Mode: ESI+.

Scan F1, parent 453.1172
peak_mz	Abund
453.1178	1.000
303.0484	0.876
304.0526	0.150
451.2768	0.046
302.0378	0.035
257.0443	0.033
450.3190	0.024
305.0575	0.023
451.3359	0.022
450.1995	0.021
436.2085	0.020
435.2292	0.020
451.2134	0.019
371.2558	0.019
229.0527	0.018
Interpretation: Tentative formulas, best first: C24H21O9+ (53% of fragment height). Top candidate: [M+H]+ of C24H20O9. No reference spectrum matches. Retention 4.7 min.

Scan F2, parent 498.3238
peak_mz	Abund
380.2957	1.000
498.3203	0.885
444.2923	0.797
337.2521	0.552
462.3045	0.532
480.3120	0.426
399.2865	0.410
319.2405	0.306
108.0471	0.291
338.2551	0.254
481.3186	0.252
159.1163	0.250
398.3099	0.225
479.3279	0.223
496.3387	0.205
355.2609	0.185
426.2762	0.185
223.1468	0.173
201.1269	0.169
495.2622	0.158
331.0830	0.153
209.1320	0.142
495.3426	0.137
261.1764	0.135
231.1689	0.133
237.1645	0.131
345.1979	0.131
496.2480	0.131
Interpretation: Tentatively CC(CCC(=O)NCCS(C)=O)C1CCC2C3C(O)CC4CC(O)CCC4(C)C3CC(O)C12C (C27H47NO5S, [M+H]+). Class: Steroids and steroid derivatives. Retention 4.8 min.
Ranked candidates for C27H47NO5S [M+H]+: 0.65 CC(CCC(=O)NCCS(C)=O)C1CCC2C3C(O)CC4CC(O)CCC4(C)C3CC(O)C12C; 0.03 CC(CCC(=O)NCCS(C)=O)C1CCC2C3C(O)C(O)C4CC(O)CCC4(C)C3CCC12C (in silico); 0.32 not listed
Annotated peaks: 108.0471 = C3H10NOS+; 159.1163 = C12H15+; 201.1269 = C14H17O+; 209.1320 = C16H17+; 223.1468 = C17H19+; 319.2405 = C24H31+; 355.2609 = C24H35O2+; 398.3099 = C23H44NO2S+; 399.2865 = C26H39O3+ (loss of CH9NO2S); 444.2923 = C27H42NO2S+ (loss of 3 H2O); 462.3045 = C27H44NO3S+ (loss of 2 H2O); 480.3120 = C27H46NO4S+ (loss of H2O); 498.3203 = C27H48NO5S+ precursor

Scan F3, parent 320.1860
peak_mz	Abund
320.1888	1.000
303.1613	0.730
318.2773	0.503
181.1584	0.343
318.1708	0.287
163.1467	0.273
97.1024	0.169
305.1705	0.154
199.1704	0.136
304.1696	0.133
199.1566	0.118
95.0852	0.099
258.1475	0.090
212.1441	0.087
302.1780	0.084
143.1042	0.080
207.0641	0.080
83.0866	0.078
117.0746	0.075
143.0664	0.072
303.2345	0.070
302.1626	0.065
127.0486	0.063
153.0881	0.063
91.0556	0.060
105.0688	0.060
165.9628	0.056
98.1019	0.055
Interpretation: Low-mass fragments fit 95.0852 C7H11+, 83.0866 C6H11+. No formula scored well. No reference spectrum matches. Retention 5.0 min.

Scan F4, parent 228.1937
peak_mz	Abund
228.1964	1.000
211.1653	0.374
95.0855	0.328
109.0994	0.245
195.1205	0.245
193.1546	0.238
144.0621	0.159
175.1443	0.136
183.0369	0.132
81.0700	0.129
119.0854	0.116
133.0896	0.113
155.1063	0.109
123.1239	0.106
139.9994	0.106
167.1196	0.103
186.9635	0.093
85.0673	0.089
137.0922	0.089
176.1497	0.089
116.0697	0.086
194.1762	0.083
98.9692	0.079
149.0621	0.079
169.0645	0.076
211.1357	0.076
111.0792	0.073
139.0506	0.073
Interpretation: Best ion formula, uncertain: C13H26NO2+. Retention 5.1 min.

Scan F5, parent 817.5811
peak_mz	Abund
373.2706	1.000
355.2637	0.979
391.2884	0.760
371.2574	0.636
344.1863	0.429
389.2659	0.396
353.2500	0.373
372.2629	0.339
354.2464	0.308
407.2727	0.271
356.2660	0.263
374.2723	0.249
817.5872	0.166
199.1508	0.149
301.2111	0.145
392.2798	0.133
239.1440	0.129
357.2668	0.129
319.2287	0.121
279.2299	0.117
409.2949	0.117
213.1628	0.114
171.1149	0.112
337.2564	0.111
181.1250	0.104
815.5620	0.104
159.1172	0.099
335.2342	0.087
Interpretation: Best ion formula, uncertain: C48H81O10+. Class: Steroids and steroid derivatives. Retention 5.3 min.
Ranked candidates for C24H40O5 [2M+H]+: 0.21 Muricholic acid, CC(CCC(=O)O)C1CCC2C3C(O)C(O)C4CC(O)CCC4(C)C3CCC12C; 0.79 not listed
Annotated peaks: 159.1172 = C12H15+; 171.1149 = C13H15+; 213.1628 = C16H21+; 239.1440 = C17H19O+; 279.2299 = C18H31O2+; 335.2342 = C24H31O+; 337.2564 = C17H37O6+; 353.2500 = C17H37O7+; 355.2637 = C24H35O2+; 371.2574 = C24H35O3+; 373.2706 = C24H37O3+; 389.2659 = C24H37O4+; 407.2727 = C31H35+; 409.2949 = C24H41O5+; 817.5872 = C48H81O10+ precursor

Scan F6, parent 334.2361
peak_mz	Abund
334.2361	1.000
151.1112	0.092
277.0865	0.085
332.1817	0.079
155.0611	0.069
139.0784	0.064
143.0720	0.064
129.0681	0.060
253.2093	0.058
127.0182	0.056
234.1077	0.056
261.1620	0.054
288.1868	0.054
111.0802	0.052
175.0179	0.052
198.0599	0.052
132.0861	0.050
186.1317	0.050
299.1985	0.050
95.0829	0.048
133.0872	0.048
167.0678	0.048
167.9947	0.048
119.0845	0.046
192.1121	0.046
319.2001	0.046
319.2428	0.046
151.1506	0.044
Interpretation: Best ion formula, uncertain: C20H32NO3+. Retention 5.3 min.

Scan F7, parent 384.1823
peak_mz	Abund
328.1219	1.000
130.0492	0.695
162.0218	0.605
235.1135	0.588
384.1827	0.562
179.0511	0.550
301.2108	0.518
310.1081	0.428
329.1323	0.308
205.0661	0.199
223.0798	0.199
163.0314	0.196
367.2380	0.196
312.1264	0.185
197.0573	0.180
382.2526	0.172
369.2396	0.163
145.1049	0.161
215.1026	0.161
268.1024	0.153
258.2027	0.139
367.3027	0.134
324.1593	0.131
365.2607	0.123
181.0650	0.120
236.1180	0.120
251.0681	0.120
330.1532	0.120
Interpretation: Best ion formula, uncertain: C19H30NO5S+. Another ion of the same compound would help confirm this. Retention 5.4 min.
Annotated peaks: 130.0492 = C5H8NO3+; 145.1049 = C8H17S+; 162.0218 = C5H8NO3S+; 179.0511 = C10H11OS+; 181.0650 = C13H9O+; 197.0573 = C13H9O2+; 205.0661 = C12H13OS+; 223.0798 = C12H15O2S+; 235.1135 = C14H19OS+; 310.1081 = C15H20NO4S+ (loss of C4H10O); 312.1264 = C15H22NO4S+ (loss of C4H8O); 324.1593 = C17H26NO3S+ (loss of C2H4O2); 328.1219 = C15H22NO5S+ (loss of C4H8); 330.1532 = C19H24NO2S+ (loss of 3 H2O); 384.1827 = C19H30NO5S+ precursor

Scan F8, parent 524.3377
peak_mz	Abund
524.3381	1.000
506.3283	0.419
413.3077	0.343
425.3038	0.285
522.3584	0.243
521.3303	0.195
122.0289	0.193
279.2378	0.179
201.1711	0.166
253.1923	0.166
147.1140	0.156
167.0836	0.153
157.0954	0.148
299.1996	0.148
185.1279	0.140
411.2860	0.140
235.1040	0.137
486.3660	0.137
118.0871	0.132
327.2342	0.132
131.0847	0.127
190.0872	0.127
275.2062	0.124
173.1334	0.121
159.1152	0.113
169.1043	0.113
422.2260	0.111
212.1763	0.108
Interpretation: Neutral losses: H2O to 506.3283. Low-mass fragments fit 118.0871 C5H12NO2+. No formula scored well. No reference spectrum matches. Retention 5.5 min.

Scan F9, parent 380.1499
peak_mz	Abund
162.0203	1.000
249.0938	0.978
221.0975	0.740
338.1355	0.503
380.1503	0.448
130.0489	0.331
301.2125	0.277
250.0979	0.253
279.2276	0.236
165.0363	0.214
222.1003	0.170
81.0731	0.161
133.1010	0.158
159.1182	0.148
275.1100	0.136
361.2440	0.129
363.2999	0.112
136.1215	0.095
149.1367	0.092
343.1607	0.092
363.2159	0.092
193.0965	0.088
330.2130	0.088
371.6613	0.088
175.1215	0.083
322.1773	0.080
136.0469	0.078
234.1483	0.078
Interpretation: Low-mass fragments fit 133.1010 C10H13+. No formula scored well. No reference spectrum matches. Retention 5.7 min.

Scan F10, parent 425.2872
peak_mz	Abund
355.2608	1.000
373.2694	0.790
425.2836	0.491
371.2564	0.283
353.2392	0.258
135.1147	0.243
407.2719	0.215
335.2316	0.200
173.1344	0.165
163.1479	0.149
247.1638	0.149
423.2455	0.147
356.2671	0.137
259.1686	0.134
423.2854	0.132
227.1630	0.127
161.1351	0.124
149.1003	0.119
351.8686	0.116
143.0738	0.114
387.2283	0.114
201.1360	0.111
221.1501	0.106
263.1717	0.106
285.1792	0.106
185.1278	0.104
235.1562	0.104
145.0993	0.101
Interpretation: Best ion formula, uncertain: C24H41O6+. Much of the strong signal is not assigned to this ion. Retention 5.7 min.

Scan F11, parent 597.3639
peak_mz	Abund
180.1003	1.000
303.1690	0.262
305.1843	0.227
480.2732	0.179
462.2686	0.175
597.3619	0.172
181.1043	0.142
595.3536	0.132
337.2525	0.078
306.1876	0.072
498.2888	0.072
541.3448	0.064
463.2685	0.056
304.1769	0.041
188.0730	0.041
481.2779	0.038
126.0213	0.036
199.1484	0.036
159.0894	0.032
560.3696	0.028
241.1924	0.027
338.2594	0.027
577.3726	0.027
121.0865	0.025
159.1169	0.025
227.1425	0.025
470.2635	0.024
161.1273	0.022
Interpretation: Tentatively Stercobilinogen, CCC1C(=O)NC(Cc2[nH]c(Cc3[nH]c(CC4NC(=O)C(C)C4CC)c(C)c3CCC(=O)O)c(CCC(=O)O)c2C)C1C (C33H48N4O6, [M+H]+). Class: Tetrapyrroles and derivatives. Retention 6.0 min.
Ranked candidates for C33H48N4O6 [M+H]+: 0.51 Stercobilinogen, CCC1C(=O)NC(Cc2[nH]c(Cc3[nH]c(CC4NC(=O)C(C)C4CC)c(C)c3CCC(=O)O)c(CCC(=O)O)c2C)C1C; 0.49 not listed
Annotated peaks: 180.1003 = C10H14NO2+; 303.1690 = C17H23N2O3+; 305.1843 = C17H25N2O3+; 337.2525 = C24H33O+; 480.2732 = C29H38NO5+; 498.2888 = C28H40N3O5+ (loss of C5H9NO); 597.3619 = C33H49N4O6+ precursor

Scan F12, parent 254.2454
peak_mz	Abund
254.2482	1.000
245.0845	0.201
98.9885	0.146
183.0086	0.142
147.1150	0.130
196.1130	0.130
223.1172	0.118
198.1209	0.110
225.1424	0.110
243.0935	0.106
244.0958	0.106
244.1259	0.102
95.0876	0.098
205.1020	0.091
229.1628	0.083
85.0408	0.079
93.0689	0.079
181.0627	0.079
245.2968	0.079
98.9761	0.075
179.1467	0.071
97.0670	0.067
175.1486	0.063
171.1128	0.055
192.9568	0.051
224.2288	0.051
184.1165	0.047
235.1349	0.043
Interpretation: Best ion formula, uncertain: C16H32NO+. A better scan would help confirm this. Much of the strong signal is not assigned to this ion. Retention 6.0 min.

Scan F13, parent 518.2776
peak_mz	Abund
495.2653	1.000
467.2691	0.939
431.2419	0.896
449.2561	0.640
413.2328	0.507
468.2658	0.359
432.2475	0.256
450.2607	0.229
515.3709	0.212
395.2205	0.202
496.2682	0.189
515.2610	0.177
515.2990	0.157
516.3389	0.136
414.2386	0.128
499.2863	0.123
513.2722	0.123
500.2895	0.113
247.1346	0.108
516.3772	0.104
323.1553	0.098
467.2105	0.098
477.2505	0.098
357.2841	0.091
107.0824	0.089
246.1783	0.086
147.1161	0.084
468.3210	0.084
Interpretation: Low-mass fragments fit 147.1161 C11H15+. No formula scored well. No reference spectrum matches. Retention 6.1 min.

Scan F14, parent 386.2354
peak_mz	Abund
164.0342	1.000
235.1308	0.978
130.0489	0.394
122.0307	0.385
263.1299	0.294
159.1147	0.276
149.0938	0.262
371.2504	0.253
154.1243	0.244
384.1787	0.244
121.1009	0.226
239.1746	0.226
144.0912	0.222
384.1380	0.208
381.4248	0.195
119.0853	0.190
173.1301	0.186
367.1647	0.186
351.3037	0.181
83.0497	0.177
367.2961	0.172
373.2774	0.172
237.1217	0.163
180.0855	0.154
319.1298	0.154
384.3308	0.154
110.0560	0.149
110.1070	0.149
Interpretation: Low-mass fragments fit 121.1009 C9H13+, 119.0853 C9H11+. Tentative formulas, best first: C20H36NO4S+ (60% of fragment height). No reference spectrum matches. Retention 6.2 min.

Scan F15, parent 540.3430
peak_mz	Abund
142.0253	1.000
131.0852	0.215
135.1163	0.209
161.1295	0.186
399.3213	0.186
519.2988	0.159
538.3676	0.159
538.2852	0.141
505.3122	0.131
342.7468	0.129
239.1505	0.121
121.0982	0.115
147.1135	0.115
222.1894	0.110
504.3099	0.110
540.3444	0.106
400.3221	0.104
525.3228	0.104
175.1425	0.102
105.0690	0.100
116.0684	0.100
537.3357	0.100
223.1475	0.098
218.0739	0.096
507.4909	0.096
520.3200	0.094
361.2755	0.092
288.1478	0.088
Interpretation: Neutral losses: C2H8NO4P to 399.3213. Low-mass fragments fit 135.1163 C10H15+, 131.0852 C10H11+. No formula scored well. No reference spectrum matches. Retention 6.2 min.

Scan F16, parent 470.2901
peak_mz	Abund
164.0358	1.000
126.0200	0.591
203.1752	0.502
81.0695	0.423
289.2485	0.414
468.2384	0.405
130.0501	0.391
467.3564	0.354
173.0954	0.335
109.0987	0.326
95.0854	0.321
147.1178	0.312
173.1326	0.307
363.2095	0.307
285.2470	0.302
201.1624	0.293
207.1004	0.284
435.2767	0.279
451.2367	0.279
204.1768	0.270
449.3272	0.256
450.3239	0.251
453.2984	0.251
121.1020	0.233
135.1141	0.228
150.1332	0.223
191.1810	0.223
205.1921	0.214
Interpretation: Low-mass fragments fit 121.1020 C9H13+, 95.0854 C7H11+, 81.0695 C6H9+. No formula scored well. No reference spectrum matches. Retention 6.3 min.

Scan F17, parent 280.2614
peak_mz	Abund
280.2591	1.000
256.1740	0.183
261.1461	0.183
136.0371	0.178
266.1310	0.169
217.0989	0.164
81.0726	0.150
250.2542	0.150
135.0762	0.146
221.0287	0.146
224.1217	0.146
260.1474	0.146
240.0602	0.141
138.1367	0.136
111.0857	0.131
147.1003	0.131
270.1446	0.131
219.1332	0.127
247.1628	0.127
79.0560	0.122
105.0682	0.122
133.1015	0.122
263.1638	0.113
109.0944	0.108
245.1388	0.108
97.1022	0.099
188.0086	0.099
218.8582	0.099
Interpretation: Best ion formula, uncertain: C18H34NO+. A better scan would help confirm this. Much of the strong signal is not assigned to this ion. Retention 6.3 min.

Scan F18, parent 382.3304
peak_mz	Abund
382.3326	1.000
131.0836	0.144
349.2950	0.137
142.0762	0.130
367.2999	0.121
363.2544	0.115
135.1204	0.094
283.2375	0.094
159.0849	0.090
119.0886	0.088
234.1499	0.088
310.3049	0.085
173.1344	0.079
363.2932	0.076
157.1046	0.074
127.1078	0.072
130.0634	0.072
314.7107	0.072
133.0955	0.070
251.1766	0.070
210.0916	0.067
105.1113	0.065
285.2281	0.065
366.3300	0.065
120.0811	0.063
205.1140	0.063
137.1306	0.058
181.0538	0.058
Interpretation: Best ion formula, uncertain: C23H44NO3+. Retention 6.4 min.

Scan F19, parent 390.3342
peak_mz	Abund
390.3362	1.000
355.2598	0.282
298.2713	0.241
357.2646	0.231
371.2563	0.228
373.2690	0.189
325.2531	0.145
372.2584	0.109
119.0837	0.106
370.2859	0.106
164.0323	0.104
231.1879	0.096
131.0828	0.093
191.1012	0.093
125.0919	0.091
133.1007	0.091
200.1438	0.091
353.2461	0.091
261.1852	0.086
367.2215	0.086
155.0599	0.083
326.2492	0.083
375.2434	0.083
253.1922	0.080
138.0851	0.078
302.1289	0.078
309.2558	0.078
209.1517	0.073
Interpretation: Best ion formula, uncertain: C25H44NO2+. A better scan would help confirm this. Much of the strong signal is not assigned to this ion. Retention 6.4 min.

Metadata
Species: Mus musculus
MS platform: maXis
Antibiotics: none
Time: 5 months
Strain: FVB
Treatment: high-fat diet
Health: FVB, NASH driven HCC
Extract: ethanol-water (9:1)
Method: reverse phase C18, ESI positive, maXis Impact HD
Material: feces
Study: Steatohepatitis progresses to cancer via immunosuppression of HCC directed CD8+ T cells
